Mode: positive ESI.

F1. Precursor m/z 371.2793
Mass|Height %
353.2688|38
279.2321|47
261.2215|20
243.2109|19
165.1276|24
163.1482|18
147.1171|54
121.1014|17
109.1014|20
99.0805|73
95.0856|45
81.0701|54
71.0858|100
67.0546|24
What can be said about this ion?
Probably MG 18:2;O, C21H38O5, as [M+H]+. Estimated probability 0.70. RT 325 s.
Peaks:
- 67.0546: C5H7+
- 71.0858: C5H11+
- 81.0701: C6H9+
- 95.0856: C7H11+
- 99.0805: C6H11O+
- 109.1014: C8H13+
- 121.1014: C9H13+
- 147.1171: C11H15+
- 163.1482: C12H19+
- 165.1276: C11H17O+
- 243.2109: C18H27+
- 261.2215: C18H29O+
- 279.2321: C18H31O2+ (C3H8O3 lost)
- 353.2688: C21H37O4+ (H2O lost)

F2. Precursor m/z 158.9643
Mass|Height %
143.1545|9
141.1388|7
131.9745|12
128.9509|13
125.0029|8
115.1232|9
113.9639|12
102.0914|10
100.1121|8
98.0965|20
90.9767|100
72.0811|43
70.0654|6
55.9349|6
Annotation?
Reads as inorganic or metal-containing ion. This scan alone may not settle the call. Estimated probability 0.78. RT 334 s.

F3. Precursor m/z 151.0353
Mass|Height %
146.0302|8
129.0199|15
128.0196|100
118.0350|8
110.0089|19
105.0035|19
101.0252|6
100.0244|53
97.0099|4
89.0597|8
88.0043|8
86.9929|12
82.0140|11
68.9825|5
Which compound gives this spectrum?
Reads as magnesium adduct ion (MgC5H7N2O2+). Estimated probability 0.79. RT 325 s.

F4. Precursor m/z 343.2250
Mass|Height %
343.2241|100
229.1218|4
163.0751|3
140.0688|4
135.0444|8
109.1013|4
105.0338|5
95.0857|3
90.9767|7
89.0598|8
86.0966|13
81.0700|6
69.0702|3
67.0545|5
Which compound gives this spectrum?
By mass alone: 109.1013 C8H13+, 95.0857 C7H11+, 89.0598 C4H9O2+, 86.0966 C5H12N+, 81.0700 C6H9+, 69.0702 C5H9+, 67.0545 C5H7+. Commonly read as 89.0598 (polyethylene glycol unit), 86.0966 (leucine or isoleucine immonium), though other structures fit. RT 331 s.

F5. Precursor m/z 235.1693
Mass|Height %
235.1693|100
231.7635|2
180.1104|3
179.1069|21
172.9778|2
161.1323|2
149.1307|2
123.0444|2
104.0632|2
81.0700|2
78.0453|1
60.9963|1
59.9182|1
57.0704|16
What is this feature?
[M+H]+ of C15H22O2, probably 3,5-Ditert-butyl-4-hydroxybenzaldehyde, CC(C)(C)c1cc(C=O)cc(C(C)(C)C)c1O. Estimated probability 0.85. RT 325 s.
Chance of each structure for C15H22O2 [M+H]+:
- 3,5-Ditert-butyl-4-hydroxybenzaldehyde, CC(C)(C)c1cc(C=O)cc(C(C)(C)C)c1O: 0.85
- 3,5-Di-tert-butylsalicylaldehyde, CC(C)(C)c1cc(C=O)c(O)c(C(C)(C)C)c1: 0.06
- not listed: 0.09
Peaks:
- 57.0704: C4H9+
- 81.0700: C6H9+
- 123.0444: C7H7O2+
- 161.1323: C12H17+ (C3H6O2 lost)
- 179.1069: C11H15O2+ (C4H8 lost)
- 235.1693: C15H23O2+ precursor

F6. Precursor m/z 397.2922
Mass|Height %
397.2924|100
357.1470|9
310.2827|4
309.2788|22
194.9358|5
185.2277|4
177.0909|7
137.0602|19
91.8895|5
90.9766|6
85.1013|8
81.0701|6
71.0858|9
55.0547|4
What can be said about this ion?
Probably MG 18:0;O, C21H42O5, as [M+Na]+. This ion alone may not settle the call. Estimated probability 0.77. RT 332 s.
Peaks:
- 55.0547: C4H7+
- 71.0858: C5H11+
- 81.0701: C6H9+
- 85.1013: C6H13+
- 137.0602: C8H9O2+
- 309.2788: C20H37O2+ (CH5NaO3 lost)
- 397.2924: C21H42NaO5+ precursor

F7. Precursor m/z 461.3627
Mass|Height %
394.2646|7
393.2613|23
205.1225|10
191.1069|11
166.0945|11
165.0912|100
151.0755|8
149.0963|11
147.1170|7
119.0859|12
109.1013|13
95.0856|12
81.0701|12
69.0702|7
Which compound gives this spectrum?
Tentatively 13'-carboxy-alpha-tocopherol, Cc1c(C)c2c(c(C)c1O)CCC(C)(CCCC(C)CCCC(C)CCCC(C)C(=O)O)O2 or a related isomer (C29H48O4, [M+H]+). Class: Prenol lipids. Estimated probability 0.52. RT 328 s.
Chance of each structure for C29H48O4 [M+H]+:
- 13'-carboxy-alpha-tocopherol, Cc1c(C)c2c(c(C)c1O)CCC(C)(CCCC(C)CCCC(C)CCCC(C)C(=O)O)O2: 0.52
- not listed: 0.48
Peaks:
- 69.0702: C5H9+
- 81.0701: C6H9+
- 95.0856: C7H11+
- 109.1013: C8H13+
- 119.0859: C9H11+
- 147.1170: C11H15+
- 149.0963: C10H13O+
- 151.0755: C9H11O2+
- 165.0912: C10H13O2+
- 191.1069: C12H15O2+
- 205.1225: C13H17O2+

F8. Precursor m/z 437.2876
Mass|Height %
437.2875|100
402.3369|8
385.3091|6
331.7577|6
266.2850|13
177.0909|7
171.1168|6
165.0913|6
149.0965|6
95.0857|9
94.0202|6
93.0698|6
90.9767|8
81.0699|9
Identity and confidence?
Tentative composition C23H42NaO6+. This ion alone may not settle the call. RT 327 s.

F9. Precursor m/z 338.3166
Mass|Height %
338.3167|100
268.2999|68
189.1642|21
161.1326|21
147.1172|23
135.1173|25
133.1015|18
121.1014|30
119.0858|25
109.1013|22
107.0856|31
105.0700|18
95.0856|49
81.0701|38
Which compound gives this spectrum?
By mass alone: 135.1173 C10H15+, 133.1015 C10H13+, 121.1014 C9H13+, 119.0858 C9H11+, 109.1013 C8H13+, 107.0856 C8H11+, 105.0700 C8H9+, 95.0856 C7H11+, 81.0701 C6H9+. Tentative formulas, best first: C20H40N3O+ (87% of fragment height). RT 330 s.

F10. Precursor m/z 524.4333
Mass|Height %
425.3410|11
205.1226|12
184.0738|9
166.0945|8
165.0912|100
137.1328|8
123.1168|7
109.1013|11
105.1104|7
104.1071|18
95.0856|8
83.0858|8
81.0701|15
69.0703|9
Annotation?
C31H58NO5+; most likely C31H54O5 as [M+NH4]+. No structure assigned. Estimated probability 0.76. RT 330 s.
Peaks:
- 69.0703: C5H9+
- 81.0701: C6H9+
- 83.0858: C6H11+
- 95.0856: C7H11+
- 109.1013: C8H13+
- 123.1168: C9H15+
- 137.1328: C10H17+
- 165.0912: C10H13O2+
- 205.1226: C13H17O2+
- 425.3410: C29H45O2+ (C2H13NO3 lost)

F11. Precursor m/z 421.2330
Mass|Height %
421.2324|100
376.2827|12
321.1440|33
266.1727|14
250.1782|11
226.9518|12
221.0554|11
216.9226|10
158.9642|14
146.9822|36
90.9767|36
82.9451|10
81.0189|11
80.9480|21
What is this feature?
Tentative composition C18H39NaO7P+. RT 336 s.

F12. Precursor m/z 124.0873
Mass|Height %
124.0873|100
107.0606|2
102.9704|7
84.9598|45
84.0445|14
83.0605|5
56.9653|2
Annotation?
Tentative composition C6H10N3+. The call may need more than this one scan. RT 327 s.

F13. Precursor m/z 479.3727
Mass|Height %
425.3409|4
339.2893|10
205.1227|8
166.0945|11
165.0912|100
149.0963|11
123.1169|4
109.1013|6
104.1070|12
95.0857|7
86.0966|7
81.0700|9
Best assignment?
Tentatively Cc1c(C)c2c(c(C)c1O)CCC(C)(CCCC(C)CCCC(C)(O)CCC(O)C(C)(C)O)O2 or a related isomer (C29H50O5, [M+H]+). Class: Prenol lipids. Estimated probability 0.51. RT 327 s.
Chance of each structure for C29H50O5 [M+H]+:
- Cc1c(C)c2c(c(C)c1O)CCC(C)(CCCC(C)CCCC(C)(O)CCC(O)C(C)(C)O)O2: 0.33
- Cc1c(C)c2c(c(C)c1O)CCC(C)(CCCC(CO)CCCC(CO)CCCC(C)CO)O2: 0.10
- CCC(O)C(O)CCC(C)(O)CCCC(C)CCCC1(C)CCc2c(C)c(O)c(C)c(C)c2O1: 0.06
- not listed: 0.51
Peaks:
- 81.0700: C6H9+
- 95.0857: C7H11+
- 109.1013: C8H13+
- 123.1169: C9H15+
- 149.0963: C10H13O+
- 165.0912: C10H13O2+
- 205.1227: C13H17O2+
- 339.2893: C21H39O3+
- 425.3409: C29H45O2+ (3 H2O lost)

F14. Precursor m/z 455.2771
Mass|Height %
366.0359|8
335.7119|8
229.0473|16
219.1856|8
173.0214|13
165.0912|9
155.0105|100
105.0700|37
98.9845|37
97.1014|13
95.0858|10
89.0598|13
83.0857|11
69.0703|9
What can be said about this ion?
Tentative composition C21H44O8P+. Class: Glycerophospholipids. Estimated probability 0.61. RT 329 s.
Peaks:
- 69.0703: C5H9+
- 83.0857: C6H11+
- 89.0598: C4H9O2+
- 95.0858: C7H11+
- 97.1014: C7H13+
- 98.9845: H4O4P+
- 105.0700: C8H9+
- 155.0105: C3H8O5P+
- 165.0912: C10H13O2+
- 173.0214: C3H10O6P+
- 229.0473: C6H14O7P+

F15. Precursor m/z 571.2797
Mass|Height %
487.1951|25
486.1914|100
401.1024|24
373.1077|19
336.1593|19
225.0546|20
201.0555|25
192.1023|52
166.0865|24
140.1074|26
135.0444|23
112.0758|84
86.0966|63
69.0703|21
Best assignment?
Tentatively O=C(C=CC1C(C(=O)N2CCCCC2)C(C=Cc2ccc3c(c2)OCO3)C1c1ccc2c(c1)OCO2)N1CCCCC1 or a related isomer (C34H38N2O6, [M+H]+). Class: Benzodioxoles. Estimated probability 0.52. RT 330 s.
Chance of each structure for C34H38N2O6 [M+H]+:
- O=C(C1C=CC(c2ccc3c(c2)OCO3)C(C=Cc2ccc3c(c2)OCO3)C1C(=O)N1CCCCC1)N1CCCCC1: 0.14
- O=C(C1C=CC(c2ccc3c(c2)OCO3)C(C(=O)N2CCCCC2)C1C=Cc1ccc2c(c1)OCO2)N1CCCCC1: 0.05
- O=C(C=CC1C(C(=O)N2CCCCC2)C(C=Cc2ccc3c(c2)OCO3)C1c1ccc2c(c1)OCO2)N1CCCCC1: 0.03
- O=C(C=CC1C(C(=O)N2CCCCC2)C=CC(c2ccc3c(c2)OCO3)C1c1ccc2c(c1)OCO2)N1CCCCC1: 0.03
- not listed: 0.75
Peaks:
- 69.0703: C5H9+
- 86.0966: C5H12N+
- 112.0758: C6H10NO+
- 135.0444: C8H7O2+
- 140.1074: C8H14NO+
- 166.0865: C9H12NO2+
- 192.1023: C11H14NO2+
- 201.0555: C12H9O3+
- 225.0546: C14H9O3+
- 336.1593: C21H22NO3+
- 373.1077: C23H17O5+
- 401.1024: C24H17O6+
- 486.1914: C29H28NO6+ (C5H11N lost)

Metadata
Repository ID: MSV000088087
